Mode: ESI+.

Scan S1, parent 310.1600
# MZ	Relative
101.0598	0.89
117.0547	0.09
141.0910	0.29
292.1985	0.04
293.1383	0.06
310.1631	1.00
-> By mass alone: 141.0910 C8H13O2+, 117.0547 C5H9O3+, 101.0598 C5H9O2+. RT = 368 s

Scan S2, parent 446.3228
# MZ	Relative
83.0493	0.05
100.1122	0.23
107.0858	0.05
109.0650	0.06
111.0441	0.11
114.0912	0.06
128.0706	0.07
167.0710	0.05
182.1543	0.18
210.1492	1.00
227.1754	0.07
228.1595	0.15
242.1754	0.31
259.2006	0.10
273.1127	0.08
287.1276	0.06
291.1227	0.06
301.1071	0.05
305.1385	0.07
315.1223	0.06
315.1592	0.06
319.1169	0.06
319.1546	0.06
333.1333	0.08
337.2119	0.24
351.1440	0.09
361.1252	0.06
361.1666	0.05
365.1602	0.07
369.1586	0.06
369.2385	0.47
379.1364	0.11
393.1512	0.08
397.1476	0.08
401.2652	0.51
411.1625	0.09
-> Losses from the precursor: C2H7N to 401.2652. By mass alone: 128.0706 C6H10NO2+, 111.0441 C6H7O2+, 100.1122 C6H14N+. Ranked ion formulas (unconfirmed): C22H44N3O6+ (score 0.08, explains 62%). RT = 379 s

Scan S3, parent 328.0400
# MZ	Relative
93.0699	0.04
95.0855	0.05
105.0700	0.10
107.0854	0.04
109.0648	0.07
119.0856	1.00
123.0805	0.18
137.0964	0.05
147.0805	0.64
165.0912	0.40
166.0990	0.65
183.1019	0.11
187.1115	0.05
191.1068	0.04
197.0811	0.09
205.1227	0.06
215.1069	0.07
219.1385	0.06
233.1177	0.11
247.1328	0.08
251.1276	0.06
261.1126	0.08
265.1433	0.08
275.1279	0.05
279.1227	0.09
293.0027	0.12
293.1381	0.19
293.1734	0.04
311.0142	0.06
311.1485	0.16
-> Losses from the precursor: H2O + NH3 to 293.0027. By mass alone: 123.0805 C8H11O+, 119.0856 C9H11+, 105.0700 C8H9+. Ranked ion formulas (unconfirmed): C14H15ClNO4S+ (score 0.18, explains 69%). RT = 403 s

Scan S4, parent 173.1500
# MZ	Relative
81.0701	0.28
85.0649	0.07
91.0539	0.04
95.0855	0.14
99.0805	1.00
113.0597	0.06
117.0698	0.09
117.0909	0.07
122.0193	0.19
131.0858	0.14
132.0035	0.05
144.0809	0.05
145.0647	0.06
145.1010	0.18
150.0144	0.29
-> Unassigned. RT = 415 s

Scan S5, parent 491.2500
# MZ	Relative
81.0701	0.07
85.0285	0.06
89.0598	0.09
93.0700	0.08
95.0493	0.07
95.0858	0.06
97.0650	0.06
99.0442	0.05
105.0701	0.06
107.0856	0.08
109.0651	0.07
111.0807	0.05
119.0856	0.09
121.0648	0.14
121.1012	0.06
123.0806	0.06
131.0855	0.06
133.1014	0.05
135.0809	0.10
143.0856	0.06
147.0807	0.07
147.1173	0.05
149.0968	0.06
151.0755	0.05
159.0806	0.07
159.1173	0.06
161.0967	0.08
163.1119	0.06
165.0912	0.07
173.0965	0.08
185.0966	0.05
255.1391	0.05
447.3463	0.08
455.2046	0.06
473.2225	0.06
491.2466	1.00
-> By mass alone: 135.0809 C9H11O+, 121.0648 C8H9O+, 119.0856 C9H11+. Ranked ion formulas (unconfirmed): C23H39O11+ (score 0.21, explains 86%). RT = 417 s

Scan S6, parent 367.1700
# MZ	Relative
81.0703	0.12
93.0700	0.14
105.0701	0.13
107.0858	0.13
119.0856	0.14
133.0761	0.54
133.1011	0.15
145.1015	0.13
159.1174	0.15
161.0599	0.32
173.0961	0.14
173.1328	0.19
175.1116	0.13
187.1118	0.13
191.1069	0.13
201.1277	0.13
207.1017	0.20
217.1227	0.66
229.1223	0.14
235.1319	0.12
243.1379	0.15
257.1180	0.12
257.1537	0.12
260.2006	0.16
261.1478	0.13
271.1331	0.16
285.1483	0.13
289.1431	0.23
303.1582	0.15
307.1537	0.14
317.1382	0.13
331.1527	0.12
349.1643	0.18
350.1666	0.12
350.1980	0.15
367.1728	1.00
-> By mass alone: 173.1328 C13H17+, 159.1174 C12H15+, 133.0761 C8H9N2+. RT = 421 s

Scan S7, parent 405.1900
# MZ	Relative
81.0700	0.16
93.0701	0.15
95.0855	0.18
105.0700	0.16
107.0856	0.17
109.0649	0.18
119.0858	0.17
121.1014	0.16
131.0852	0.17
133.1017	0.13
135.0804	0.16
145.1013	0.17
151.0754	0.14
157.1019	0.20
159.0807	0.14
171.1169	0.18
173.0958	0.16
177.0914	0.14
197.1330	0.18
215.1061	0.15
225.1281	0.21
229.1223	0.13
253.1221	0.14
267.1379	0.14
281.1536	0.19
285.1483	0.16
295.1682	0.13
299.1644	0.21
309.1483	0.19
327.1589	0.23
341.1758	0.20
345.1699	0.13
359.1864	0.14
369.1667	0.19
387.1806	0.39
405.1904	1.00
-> Losses from the precursor: H2O to 387.1806, C2H4O2 to 345.1699. Peaks explained: 387.1806 C22H27O6+, 341.1758 C21H25O4+, 327.1589 C20H23O4+, 299.1644 C19H23O3+, 225.1281 C16H17O+, 157.1019 C12H13+. Ion formula probably C22H29O7+. Confidence 0.88. RT = 427 s.
Ranked candidates for C22H28O7 [M+H]+: C=C1C(=O)C23CC1CCC2C12COC(O)C1C(C)(C)C(OC(C)=O)CC2OC3=O (13%); C=C1C(=O)C23CC1CC(OC(C)=O)C2C12COC(O)C1C(C)(C)CCC2OC3=O (5%); none of these (82%)

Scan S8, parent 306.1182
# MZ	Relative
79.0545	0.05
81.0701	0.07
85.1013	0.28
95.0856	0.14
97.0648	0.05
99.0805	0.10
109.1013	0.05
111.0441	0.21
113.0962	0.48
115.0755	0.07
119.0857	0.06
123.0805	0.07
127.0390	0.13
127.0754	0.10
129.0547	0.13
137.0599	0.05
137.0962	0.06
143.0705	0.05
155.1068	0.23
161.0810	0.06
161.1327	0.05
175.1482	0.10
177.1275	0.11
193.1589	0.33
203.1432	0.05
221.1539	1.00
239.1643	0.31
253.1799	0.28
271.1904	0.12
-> By mass alone: 113.0962 C7H13O+, 111.0441 C6H7O2+, 85.1013 C6H13+. RT = 436 s

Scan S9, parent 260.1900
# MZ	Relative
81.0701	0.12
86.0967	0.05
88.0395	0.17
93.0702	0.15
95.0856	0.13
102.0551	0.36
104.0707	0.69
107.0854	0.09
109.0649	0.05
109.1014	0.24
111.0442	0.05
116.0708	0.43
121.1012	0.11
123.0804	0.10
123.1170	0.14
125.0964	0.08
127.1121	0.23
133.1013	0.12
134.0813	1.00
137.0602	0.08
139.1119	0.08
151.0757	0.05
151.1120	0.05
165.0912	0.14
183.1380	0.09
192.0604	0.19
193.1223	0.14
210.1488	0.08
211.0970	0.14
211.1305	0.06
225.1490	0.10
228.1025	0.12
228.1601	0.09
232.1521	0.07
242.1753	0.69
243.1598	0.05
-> By mass alone: 123.1170 C9H15+, 109.1014 C8H13+, 95.0856 C7H11+. RT = 442 s

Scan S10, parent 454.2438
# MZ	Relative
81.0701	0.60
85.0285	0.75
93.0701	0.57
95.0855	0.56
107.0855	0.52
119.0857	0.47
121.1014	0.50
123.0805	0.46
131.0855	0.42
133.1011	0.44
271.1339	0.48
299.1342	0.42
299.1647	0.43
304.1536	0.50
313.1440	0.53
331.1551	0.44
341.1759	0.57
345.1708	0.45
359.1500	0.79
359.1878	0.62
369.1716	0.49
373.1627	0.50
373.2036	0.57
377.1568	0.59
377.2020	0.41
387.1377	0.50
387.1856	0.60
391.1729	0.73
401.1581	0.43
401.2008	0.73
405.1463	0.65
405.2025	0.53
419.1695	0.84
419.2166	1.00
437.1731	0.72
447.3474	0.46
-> Peaks explained: 359.1500 C20H23O6+, 341.1759 C21H25O4+, 95.0855 C7H11+, 93.0701 C7H9+, 85.0285 C4H5O2+, 81.0701 C6H9+. Ion formula probably C23H36NO8+. RT = 444 s

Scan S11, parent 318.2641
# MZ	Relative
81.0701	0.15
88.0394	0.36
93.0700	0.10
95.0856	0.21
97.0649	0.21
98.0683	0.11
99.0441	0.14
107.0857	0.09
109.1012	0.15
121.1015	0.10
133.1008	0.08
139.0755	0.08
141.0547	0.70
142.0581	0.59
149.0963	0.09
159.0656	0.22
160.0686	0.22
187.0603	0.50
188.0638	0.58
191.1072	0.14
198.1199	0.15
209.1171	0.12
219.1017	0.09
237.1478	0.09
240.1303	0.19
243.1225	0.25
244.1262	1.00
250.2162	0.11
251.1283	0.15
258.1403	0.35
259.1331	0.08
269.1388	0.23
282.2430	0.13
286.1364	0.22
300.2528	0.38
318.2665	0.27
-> Losses from the precursor: H2O to 300.2528, 2 H2O to 282.2430. By mass alone: 97.0649 C6H9O+, 95.0856 C7H11+, 88.0394 C3H6NO2+. RT = 462 s

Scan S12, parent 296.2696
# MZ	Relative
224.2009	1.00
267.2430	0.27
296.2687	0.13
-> Ranked ion formulas (unconfirmed): C17H34N3O+ (score 0.86, explains 74%). If right, neutral C17H33N3O, [M+H]+. If C17H34N3O+: fragments: 267.2430 C16H31N2O+, 224.2009 C14H26NO+. RT = 463 s

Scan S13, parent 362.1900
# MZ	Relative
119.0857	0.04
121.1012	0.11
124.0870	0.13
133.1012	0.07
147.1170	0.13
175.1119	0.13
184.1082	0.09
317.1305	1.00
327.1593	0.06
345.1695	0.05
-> Peaks explained: 175.1119 C12H15O+, 147.1170 C11H15+, 124.0870 C6H10N3+. Ion formula probably C19H28N3O2S+. RT = 480 s

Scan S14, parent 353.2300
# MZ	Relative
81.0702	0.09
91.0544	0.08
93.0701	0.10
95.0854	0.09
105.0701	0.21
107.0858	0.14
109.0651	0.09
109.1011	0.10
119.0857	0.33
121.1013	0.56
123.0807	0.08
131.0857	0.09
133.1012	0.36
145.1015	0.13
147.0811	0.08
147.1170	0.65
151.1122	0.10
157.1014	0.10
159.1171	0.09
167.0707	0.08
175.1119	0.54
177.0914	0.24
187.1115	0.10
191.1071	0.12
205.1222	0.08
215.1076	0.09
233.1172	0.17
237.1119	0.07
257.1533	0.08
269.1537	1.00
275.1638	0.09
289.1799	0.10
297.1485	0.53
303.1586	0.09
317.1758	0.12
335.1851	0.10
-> Ion formula probably C20H33O5+. Confidence 0.78. RT = 494 s

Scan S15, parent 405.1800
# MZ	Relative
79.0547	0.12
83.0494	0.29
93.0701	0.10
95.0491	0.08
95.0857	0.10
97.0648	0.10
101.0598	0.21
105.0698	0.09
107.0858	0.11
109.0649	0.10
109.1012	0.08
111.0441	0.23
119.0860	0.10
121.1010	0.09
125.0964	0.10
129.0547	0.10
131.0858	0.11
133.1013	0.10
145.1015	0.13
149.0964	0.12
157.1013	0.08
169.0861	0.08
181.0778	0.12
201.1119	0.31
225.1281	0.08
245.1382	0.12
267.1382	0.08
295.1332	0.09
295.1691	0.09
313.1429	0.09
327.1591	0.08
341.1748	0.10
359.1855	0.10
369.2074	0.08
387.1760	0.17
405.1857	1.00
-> By mass alone: 111.0441 C6H7O2+, 101.0598 C5H9O2+, 83.0494 C5H7O+. RT = 495 s

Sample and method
Source given for the study: environmental samples
Acquired on: Q Exactive
Sample: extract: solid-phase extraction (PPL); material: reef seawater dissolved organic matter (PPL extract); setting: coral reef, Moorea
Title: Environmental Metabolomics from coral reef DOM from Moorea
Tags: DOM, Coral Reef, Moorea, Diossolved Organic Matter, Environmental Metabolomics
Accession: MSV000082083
